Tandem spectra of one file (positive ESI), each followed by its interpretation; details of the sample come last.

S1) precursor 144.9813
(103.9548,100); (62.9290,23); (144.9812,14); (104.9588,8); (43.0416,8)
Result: Reads as inorganic or metal-containing ion. (p = 0.65). RT 937 s.

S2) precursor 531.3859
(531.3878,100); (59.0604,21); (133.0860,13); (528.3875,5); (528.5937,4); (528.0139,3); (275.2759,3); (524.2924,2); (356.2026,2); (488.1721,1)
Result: By mass alone: 133.0860 C6H13O3+, 59.0604 C2H7N2+. RT 992 s.

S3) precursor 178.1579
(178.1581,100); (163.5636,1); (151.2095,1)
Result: Ion formula probably C12H20N+. This scan alone may not settle the call. RT 1125 s.

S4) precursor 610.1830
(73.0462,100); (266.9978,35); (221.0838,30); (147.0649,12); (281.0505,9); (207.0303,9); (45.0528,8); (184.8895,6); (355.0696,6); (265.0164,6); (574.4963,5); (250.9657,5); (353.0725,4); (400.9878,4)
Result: Reads as siloxane background ion. (p = 0.95). RT 925 s.

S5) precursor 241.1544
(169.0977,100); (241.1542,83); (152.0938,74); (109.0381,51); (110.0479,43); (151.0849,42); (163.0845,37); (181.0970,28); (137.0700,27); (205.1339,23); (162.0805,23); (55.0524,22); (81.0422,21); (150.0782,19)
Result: Composition C12H21N2O3+; not identified further. This scan alone may not settle the call. RT 890 s.

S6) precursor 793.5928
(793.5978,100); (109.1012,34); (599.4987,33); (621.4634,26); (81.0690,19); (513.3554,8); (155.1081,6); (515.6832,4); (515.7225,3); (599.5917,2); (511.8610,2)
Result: By mass alone: 109.1012 C8H13+, 81.0690 C6H9+. RT 1080 s.

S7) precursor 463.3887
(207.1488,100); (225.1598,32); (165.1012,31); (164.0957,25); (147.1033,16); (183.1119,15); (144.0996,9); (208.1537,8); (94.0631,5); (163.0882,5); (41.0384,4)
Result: Candidate ion formulas, none certain: C28H51N2O3+, score 0.90. Top candidate: [M+H]+ of C28H50N2O3. Assuming C28H51N2O3+: fragments: 225.1598 C12H21N2O2+, 207.1488 C12H19N2O+, 183.1119 C9H15N2O2+, 165.1012 C9H13N2O+, 41.0384 C3H5+. RT 865 s.

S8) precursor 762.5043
(762.5025,100) <C41H74NNaO8P+ precursor>; (719.4604,15) <C39H69NaO8P+ (loss of C2H5N)>; (164.0081,12) <C2H8NNaO4P+>; (621.4865,11); (120.9663,6); (426.2360,2) <C20H38NNaO5P+>; (599.4978,2) <C37H68NaO4+>; (109.1020,2); (622.4881,1); (420.8826,1); (617.5435,1); (760.9503,1); (154.0521,1); (625.3780,1)
Result: Likely formula C41H74NO8P ([M+Na]+, ion C41H74NNaO8P+). Class: Glycerophospholipids. (p = 0.89). RT 892 s.

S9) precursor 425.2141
(81.0697,100) <C6H9+>; (107.0842,79); (157.1014,74) <C12H13+>; (173.1337,74); (57.0696,67) <C4H9+>; (119.0865,59); (281.1362,57); (145.1027,57); (129.0715,57); (155.0831,49); (223.1476,47) <C17H19+>; (159.1186,46); (265.1385,44); (71.0850,44) <C5H11+>
Result: Ion formula probably C20H34NaO8+. (p = 0.61). RT 741 s.

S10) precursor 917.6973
(67.0547,100) <C5H7+>; (685.4448,50); (850.6093,14); (440.4081,12); (254.9346,9)
Result: Ion formula probably C55H98O8P+. (p = 0.54). RT 1066 s.

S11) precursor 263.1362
(191.0794,100) <C8H12N2NaO2+ (loss of C4H8O)>; (159.0538,25); (203.1402,18); (174.0748,14); (245.0544,11); (231.1088,4) <C11H16N2NaO2+ (loss of CH4O)>
Result: Ion formula probably C12H20N2NaO3+. This scan alone may not settle the call. (p = 0.84). RT 884 s.

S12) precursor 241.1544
(81.0438,100) <C4H5N2+>; (137.0702,75) <C7H9N2O+>; (123.0550,52) <C6H7N2O+>; (157.0864,48) <C8H13O3+ (loss of C4H8N2)>; (68.0492,48) <C4H6N+>; (73.0645,43) <C4H9O+>; (163.1216,35); (56.0499,34) <C3H6N+>; (107.0612,31); (43.0413,26); (79.0534,25) <C6H7+>; (97.0761,24) <C5H9N2+>; (55.0409,20); (109.0368,18)
Result: Likely formula C12H20N2O3 ([M+H]+, ion C12H21N2O3+). (p = 0.71). RT 921 s.
Ranked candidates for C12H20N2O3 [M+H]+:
- Neohydroxyaspergillic Acid, CC(C)Cc1ncc(C(O)C(C)C)n(O)c1=O: 14%
- CCCc1nc(C(=O)OCC)c(C(C)(C)O)[nH]1: 7%
- other: 79%

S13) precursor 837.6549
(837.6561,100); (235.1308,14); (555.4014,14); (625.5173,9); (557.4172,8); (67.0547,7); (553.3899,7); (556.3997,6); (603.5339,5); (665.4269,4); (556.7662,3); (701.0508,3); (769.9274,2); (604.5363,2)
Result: By mass alone: 67.0547 C5H7+. RT 1094 s.

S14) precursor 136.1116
(106.0650,100) <C7H8N+ (loss of C2H6)>; (79.0541,90) <C6H7+ (loss of C3H7N)>; (121.0891,85) <C8H11N+•>; (120.0815,67) <C8H10N+ (loss of CH4)>; (53.0374,30); (93.0706,29) <C7H9+ (loss of C2H5N)>; (77.0370,25); (89.0377,19); (41.0372,18); (92.0494,17) <C6H6N+ (loss of C3H8)>; (91.0409,13); (80.0487,12) <C5H6N+ (loss of C4H8)>; (103.0526,11); (105.0551,10)
Result: Composition C9H14N+; not identified further. This scan alone may not settle the call. (p = 0.98). RT 887 s.

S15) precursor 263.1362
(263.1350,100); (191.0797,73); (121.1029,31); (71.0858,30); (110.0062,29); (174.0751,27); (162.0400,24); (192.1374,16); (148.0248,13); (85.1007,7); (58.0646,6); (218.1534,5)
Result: Ion formula probably C12H20N2NaO3+. This scan alone may not settle the call. RT 815 s.

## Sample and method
Organism or sample type: Aspergillus section Flavi
Mass spectrometer: Agilent Quadrupole Time-of-Flight LC/MS
Run details: extract: isopropanol:ethyl acetate (1:3) with 1% formic acid; material: agar culture plugs; medium: Czapek yeast agar (CYA); time: 7 days
Title: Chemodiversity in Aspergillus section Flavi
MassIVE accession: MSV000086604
